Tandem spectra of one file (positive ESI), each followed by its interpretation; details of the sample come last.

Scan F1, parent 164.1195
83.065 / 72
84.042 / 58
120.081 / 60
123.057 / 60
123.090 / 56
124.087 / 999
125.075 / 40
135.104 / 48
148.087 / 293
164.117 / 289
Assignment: C9H14N3+; most likely C9H13N3 as [M+H]+. No structure assigned. (p = 0.86). RT = 580 s.
Fragment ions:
m/z 164.117 C9H14N3+ precursor
m/z 148.087 C8H10N3+ (loss of CH4)
m/z 124.087 C6H10N3+ (loss of C3H4)
m/z 120.081 C8H10N+ (loss of CH4N2)

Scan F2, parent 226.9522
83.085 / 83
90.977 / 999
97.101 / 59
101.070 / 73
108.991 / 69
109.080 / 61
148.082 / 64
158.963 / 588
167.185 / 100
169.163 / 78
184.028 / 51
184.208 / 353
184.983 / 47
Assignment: Reads as inorganic or metal-containing ion. (p = 0.80). RT = 601 s

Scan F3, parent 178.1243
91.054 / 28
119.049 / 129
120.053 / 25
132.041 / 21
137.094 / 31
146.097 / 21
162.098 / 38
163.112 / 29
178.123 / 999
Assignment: By mass alone: 146.097 C10H12N+, 91.054 C7H7+. RT = 588 s

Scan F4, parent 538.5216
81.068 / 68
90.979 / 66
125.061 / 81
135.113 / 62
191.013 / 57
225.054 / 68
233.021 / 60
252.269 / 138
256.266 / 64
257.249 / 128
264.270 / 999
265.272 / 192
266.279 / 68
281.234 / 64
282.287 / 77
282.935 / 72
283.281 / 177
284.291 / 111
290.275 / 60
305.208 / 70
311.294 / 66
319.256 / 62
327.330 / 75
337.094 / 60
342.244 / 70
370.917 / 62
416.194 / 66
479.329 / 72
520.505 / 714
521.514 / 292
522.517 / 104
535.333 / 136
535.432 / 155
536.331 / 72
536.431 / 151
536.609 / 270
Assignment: Tentatively the lipid Cer 34:1;O2 (C34H67NO3, [M+H]+). RT = 594 s

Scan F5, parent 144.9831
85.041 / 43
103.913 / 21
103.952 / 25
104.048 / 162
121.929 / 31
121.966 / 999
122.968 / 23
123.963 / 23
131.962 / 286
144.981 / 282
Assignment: Reads as inorganic or metal-containing ion. (p = 0.80). RT = 579 s

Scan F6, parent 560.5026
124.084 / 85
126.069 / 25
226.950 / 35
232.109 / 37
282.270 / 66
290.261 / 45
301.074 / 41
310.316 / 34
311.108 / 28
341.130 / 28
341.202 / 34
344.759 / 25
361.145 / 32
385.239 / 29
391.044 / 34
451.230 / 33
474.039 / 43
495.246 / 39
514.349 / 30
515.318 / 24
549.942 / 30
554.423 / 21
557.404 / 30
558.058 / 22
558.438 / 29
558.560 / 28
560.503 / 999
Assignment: Ion formula probably C36H66NO3+. This scan alone may not settle the call. RT = 596 s

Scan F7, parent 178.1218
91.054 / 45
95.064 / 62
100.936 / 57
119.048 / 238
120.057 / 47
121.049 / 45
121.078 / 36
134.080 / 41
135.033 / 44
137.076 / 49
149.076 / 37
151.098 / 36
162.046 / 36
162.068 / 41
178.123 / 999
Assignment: Ion formula probably C11H16NO+. RT = 595 s

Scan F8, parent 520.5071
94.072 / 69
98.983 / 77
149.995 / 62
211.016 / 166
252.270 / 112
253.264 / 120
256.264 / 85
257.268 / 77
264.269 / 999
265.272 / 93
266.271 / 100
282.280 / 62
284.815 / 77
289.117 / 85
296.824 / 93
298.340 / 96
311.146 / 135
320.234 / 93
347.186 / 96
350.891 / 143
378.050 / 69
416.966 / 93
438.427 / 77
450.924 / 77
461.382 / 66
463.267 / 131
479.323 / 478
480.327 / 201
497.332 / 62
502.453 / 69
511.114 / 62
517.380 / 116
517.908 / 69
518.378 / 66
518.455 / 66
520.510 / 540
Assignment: Ion formula C34H66NO2+; adduct and structure open. RT = 595 s

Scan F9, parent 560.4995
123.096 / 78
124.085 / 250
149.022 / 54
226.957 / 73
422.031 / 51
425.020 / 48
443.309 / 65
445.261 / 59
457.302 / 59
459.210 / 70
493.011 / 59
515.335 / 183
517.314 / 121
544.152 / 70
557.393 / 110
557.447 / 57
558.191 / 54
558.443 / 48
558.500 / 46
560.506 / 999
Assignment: Ion formula probably C36H66NO3+. This scan alone may not settle the call. RT = 595 s

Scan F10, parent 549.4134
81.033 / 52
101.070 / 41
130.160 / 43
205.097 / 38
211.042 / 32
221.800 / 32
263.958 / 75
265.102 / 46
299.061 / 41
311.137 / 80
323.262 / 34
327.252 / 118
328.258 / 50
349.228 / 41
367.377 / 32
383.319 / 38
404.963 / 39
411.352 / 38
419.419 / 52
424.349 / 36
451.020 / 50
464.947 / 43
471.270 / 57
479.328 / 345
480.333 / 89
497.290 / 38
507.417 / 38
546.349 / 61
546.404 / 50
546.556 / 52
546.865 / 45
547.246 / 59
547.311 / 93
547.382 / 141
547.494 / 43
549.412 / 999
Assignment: By mass alone: 130.160 C8H20N+, 101.070 C4H9N2O+. RT = 587 s

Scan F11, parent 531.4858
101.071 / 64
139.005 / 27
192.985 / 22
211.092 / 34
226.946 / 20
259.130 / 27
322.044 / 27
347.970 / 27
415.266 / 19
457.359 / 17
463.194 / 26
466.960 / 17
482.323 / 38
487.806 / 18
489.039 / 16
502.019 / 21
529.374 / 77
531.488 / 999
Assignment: Ion formula probably C32H64N2NaO2+. This ion alone may not settle the call. RT = 585 s

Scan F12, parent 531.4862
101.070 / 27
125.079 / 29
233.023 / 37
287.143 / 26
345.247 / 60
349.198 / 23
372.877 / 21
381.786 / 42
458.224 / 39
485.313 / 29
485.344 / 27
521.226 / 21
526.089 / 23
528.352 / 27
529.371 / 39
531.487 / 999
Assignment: Ion formula C32H64N2NaO2+; adduct and structure open. This ion alone may not settle the call. RT = 586 s

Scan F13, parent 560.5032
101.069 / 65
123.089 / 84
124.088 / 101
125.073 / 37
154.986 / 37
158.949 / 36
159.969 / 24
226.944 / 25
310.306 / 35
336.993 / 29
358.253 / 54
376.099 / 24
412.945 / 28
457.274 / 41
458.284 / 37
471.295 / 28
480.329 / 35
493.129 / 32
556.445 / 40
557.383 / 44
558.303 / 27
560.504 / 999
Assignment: Ion formula C36H66NO3+; adduct and structure open. This scan alone may not settle the call. RT = 598 s

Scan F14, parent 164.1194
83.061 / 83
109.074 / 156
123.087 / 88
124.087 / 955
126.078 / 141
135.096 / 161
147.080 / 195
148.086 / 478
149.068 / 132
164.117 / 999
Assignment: Ion formula probably C9H14N3+. This scan alone may not settle the call. RT = 586 s

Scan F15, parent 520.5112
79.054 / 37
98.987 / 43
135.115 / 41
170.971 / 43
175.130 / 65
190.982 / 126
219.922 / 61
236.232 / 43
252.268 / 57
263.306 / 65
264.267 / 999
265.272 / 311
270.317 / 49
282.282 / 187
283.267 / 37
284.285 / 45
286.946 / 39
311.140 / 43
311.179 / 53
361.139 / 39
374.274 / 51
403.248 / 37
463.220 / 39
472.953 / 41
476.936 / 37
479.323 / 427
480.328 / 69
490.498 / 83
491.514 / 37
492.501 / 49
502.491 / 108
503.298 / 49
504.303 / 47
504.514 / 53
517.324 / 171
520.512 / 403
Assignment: Ion formula probably C34H66NO2+. RT = 596 s

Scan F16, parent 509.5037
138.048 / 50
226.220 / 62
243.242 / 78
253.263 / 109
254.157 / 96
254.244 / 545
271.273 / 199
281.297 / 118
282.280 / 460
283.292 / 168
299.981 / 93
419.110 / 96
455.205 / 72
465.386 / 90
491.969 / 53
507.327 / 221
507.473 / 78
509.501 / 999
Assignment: Ion formula probably C32H65N2O2+. RT = 584 s

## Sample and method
Sample origin: Homo sapiens
Acquired on: maXis
Study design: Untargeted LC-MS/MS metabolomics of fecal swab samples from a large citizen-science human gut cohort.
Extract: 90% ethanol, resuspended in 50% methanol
Material: feces
Clinical group: unhealthy (not otherwise specified)
Data set: AmericanGut3K dataset
